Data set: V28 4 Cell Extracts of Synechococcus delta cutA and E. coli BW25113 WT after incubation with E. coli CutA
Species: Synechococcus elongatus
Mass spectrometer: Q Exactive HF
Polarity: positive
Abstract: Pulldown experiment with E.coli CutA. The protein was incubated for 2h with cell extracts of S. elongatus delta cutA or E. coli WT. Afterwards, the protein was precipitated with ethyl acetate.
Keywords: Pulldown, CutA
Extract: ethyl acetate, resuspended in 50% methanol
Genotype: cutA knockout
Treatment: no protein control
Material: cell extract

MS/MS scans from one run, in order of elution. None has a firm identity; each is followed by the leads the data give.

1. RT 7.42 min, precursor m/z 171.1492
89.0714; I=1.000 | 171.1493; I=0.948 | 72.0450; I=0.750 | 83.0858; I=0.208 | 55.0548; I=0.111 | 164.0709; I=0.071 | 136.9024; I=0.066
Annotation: C9H19N2O+; most likely C9H18N2O as [M+H]+. No structure assigned.
Assigned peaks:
171.1493 C9H19N2O+ (precursor)
89.0714 C3H9N2O+ loss of C6H10
83.0858 C6H11+ loss of C3H8N2O
72.0450 C3H6NO+ loss of C6H13N
55.0548 C4H7+ loss of C5H12N2O
Structure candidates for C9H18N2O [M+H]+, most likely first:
3-Cyclohexyl-1,1-dimethylurea, CN(C)C(=O)NC1CCCCC1, p=28%
other, p=72%

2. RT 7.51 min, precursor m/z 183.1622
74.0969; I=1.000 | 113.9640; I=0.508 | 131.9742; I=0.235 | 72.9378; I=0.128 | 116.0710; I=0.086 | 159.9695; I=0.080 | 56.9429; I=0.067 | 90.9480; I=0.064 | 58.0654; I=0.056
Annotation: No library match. No confident formula. Small ions: 74.0969 C4H12N+, 58.0654 C3H8N+.

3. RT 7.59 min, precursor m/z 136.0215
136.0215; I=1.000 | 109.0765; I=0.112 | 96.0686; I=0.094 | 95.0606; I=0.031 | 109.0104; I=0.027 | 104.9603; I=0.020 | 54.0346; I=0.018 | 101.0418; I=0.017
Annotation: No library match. No confident formula. Losses from the precursor: HCN to 109.0104.

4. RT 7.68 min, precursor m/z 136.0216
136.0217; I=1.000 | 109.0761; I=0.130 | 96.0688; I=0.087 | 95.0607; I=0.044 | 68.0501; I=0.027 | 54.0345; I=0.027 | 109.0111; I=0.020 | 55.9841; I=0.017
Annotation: Best ion formula, uncertain: C7H6NS+.

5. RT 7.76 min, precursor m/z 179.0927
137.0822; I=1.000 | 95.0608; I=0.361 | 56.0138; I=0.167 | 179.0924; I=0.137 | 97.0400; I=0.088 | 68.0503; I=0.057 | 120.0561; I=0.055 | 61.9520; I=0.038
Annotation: C8H11N4O+; most likely C8H10N4O as [M+H]+. No structure assigned.
Assigned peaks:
179.0924 C8H11N4O+ (precursor)
137.0822 C6H9N4+ loss of C2H2O
120.0561 C6H6N3+ loss of C2H5NO
97.0400 C4H5N2O+ loss of C4H6N2
95.0608 C5H7N2+ loss of C3H4N2O
68.0503 C4H6N+ loss of C4H5N3O
56.0138 C2H2NO+ loss of C6H9N3

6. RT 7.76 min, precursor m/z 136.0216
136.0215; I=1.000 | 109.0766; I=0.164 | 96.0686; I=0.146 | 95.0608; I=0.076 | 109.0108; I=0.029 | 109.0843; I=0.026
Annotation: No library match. No confident formula. Losses from the precursor: HCN to 109.0108.

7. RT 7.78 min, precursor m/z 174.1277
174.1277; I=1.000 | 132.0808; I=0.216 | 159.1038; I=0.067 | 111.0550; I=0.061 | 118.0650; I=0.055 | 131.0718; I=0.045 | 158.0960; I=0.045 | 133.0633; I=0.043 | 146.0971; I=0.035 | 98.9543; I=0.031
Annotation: Likely 2,2,4-Trimethyl-1,2-dihydroquinoline, CC1=CC(C)(C)Nc2ccccc21 (C12H15N, [M+H]+). Class: Quinolines and derivatives.
Assigned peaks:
174.1277 C12H16N+ (precursor)
159.1038 C11H13N+•
158.0960 C11H12N+ loss of CH4
146.0971 C10H12N+ loss of C2H4
132.0808 C9H10N+ loss of C3H6
118.0650 C8H8N+ loss of C4H8
Structure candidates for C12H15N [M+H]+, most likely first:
2,2,4-Trimethyl-1,2-dihydroquinoline, CC1=CC(C)(C)Nc2ccccc21, p=82%
other, p=18%

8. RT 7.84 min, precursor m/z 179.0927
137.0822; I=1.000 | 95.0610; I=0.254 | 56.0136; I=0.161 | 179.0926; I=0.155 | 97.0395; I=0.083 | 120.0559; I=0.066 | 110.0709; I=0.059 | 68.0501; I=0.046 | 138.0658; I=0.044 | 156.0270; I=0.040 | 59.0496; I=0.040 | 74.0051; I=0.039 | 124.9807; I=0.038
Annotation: C8H11N4O+; most likely C8H10N4O as [M+H]+. No structure assigned.
Assigned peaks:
179.0926 C8H11N4O+ (precursor)
138.0658 C6H8N3O+ loss of C2H3N
137.0822 C6H9N4+ loss of C2H2O
120.0559 C6H6N3+ loss of C2H5NO
110.0709 C5H8N3+ loss of C3H3NO
97.0395 C4H5N2O+ loss of C4H6N2
95.0610 C5H7N2+ loss of C3H4N2O
68.0501 C4H6N+ loss of C4H5N3O
56.0136 C2H2NO+ loss of C6H9N3
